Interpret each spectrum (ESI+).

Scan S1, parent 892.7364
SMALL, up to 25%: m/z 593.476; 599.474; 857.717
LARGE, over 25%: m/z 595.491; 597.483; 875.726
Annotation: Best ion formula, uncertain: C57H98NO6+. A better scan would help confirm this. Much of the strong signal is not assigned to this ion. Elutes at 1560 s.

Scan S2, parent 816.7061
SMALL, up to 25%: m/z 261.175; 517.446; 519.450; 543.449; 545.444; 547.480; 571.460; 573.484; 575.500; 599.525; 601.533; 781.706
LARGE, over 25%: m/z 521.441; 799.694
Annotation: Composition C51H94NO6+; not identified further. Elutes at 1579 s.

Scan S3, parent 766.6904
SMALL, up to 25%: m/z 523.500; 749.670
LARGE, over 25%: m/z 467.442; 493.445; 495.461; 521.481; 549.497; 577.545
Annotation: Best ion formula, uncertain: C47H92NO6+. Elutes at 1594 s.

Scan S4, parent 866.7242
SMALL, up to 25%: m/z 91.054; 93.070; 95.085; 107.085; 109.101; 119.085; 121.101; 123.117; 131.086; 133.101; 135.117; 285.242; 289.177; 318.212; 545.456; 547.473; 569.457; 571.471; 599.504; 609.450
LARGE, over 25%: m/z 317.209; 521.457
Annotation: Composition C55H96NO6+; not identified further. Likely class: Glycerolipids. Estimated probability 1.00. Elutes at 1576 s.

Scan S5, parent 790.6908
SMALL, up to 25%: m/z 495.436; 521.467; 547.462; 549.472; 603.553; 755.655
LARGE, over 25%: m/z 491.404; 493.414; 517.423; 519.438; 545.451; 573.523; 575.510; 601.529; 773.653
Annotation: Assigned ions: 755.655 C49H87O5+, 573.523 C38H69O3+. Composition C49H92NO6+; not identified further. Elutes at 1571 s.

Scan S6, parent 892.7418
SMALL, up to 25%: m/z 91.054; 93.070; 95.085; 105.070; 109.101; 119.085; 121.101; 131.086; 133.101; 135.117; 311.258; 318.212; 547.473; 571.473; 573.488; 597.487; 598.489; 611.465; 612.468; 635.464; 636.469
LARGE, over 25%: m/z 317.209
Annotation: Composition C57H98NO6+; not identified further. Elutes at 1580 s.

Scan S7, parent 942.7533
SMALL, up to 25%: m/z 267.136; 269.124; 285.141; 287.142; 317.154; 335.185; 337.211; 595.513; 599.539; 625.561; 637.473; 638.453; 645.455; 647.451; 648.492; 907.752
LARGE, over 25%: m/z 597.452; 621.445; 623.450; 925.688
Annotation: Fragment formulas: 597.452 C38H61O5+, 317.154 C22H21O2+. Best ion formula, uncertain: C61H100NO6+. Elutes at 1569 s.

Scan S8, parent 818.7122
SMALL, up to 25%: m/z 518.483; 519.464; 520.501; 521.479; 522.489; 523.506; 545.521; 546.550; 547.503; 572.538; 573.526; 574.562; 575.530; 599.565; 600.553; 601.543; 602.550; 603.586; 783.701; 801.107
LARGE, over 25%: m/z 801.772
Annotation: Best ion formula, uncertain: C51H94NO6+. What was isolated is the M+2 isotope of that ion. Elutes at 1574 s.

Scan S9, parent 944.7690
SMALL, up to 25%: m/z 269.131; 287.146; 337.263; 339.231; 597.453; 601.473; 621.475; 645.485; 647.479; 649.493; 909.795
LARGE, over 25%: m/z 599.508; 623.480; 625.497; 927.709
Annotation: Composition C61H102NO6+; not identified further. A better scan would help confirm this. Much of the strong signal is not assigned to this ion. Elutes at 1598 s.

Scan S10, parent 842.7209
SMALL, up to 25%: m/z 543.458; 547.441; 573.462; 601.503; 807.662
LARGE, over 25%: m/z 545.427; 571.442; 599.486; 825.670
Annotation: Composition C53H96NO6+; not identified further. A better scan would help confirm this. Much of the strong signal is not assigned to this ion. Elutes at 1573 s.

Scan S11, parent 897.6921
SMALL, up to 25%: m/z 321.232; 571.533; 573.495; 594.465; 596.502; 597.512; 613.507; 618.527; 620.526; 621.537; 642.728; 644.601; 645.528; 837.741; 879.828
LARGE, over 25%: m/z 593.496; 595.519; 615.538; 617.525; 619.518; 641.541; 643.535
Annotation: Composition C57H94NaO6+; not identified further. A better scan would help confirm this. Elutes at 1575 s.

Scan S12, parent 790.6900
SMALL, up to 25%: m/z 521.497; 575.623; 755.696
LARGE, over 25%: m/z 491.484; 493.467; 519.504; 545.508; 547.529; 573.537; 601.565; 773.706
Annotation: Composition C49H92NO6+; not identified further. A better scan would help confirm this. Elutes at 1563 s.

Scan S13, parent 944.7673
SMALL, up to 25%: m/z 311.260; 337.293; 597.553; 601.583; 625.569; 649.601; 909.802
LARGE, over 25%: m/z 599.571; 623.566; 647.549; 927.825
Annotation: Best ion formula, uncertain: C61H102NO6+. A better scan would help confirm this. Elutes at 1589 s.

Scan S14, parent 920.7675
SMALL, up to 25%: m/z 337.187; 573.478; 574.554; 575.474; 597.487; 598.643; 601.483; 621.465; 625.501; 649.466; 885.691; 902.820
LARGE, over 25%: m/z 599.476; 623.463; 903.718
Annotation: Peaks explained: 601.483 C38H65O5+, 597.487 C39H65O4+, 574.554 C38H72NO2+. Best ion formula, uncertain: C59H102NO6+. Much of the strong signal is not assigned to this ion. Elutes at 1598 s.

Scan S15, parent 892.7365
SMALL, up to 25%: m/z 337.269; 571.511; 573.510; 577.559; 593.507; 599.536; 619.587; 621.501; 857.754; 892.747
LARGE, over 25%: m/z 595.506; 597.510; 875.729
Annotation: Best ion formula, uncertain: C57H98NO6+. A better scan would help confirm this. Elutes at 1569 s.

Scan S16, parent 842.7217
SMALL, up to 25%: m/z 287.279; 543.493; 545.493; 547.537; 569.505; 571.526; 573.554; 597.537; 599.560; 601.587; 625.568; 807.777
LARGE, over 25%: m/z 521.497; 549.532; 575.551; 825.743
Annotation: Best ion formula, uncertain: C53H96NO6+. Elutes at 1594 s.

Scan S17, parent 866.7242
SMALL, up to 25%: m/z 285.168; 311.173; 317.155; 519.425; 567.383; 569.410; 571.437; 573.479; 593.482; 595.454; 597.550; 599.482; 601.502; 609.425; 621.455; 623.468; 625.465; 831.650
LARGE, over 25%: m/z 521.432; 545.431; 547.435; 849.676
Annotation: Best ion formula, uncertain: C55H96NO6+. A better scan would help confirm this. Elutes at 1577 s.

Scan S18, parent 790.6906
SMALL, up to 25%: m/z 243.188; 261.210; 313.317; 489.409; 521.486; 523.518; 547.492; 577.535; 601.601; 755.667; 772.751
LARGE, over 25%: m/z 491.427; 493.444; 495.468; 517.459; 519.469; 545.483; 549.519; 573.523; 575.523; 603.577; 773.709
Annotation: Best ion formula, uncertain: C49H92NO6+. Elutes at 1580 s.

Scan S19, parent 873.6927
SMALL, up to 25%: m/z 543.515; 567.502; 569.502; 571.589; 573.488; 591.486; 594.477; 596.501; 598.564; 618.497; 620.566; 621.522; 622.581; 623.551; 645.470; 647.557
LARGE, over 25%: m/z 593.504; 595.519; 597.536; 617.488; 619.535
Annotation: Best ion formula, uncertain: C55H94NaO6+. Elutes at 1591 s.

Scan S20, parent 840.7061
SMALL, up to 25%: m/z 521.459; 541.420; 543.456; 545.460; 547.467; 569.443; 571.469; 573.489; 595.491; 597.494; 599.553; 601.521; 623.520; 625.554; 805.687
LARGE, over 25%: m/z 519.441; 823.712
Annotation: Best ion formula, uncertain: C53H94NO6+. Elutes at 1563 s.

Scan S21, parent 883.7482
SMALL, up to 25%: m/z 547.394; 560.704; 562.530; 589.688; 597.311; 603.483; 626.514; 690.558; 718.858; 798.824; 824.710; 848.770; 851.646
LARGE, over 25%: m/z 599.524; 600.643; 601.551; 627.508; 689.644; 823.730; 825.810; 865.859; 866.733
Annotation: Composition C55H99N2O6+; not identified further. This ion alone may not settle the call. Elutes at 1582 s.

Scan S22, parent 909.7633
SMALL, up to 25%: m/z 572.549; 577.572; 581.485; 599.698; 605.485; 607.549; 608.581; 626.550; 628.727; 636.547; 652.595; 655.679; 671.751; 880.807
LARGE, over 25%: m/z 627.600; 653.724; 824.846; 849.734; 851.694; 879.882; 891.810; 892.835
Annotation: Composition C57H101N2O6+; not identified further. This ion alone may not settle the call. Elutes at 1582 s.

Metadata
Instrument: LTQ Velos ETD
Method: LC-MS/MS lipidomics positive mode
Run type: pooled QC
Data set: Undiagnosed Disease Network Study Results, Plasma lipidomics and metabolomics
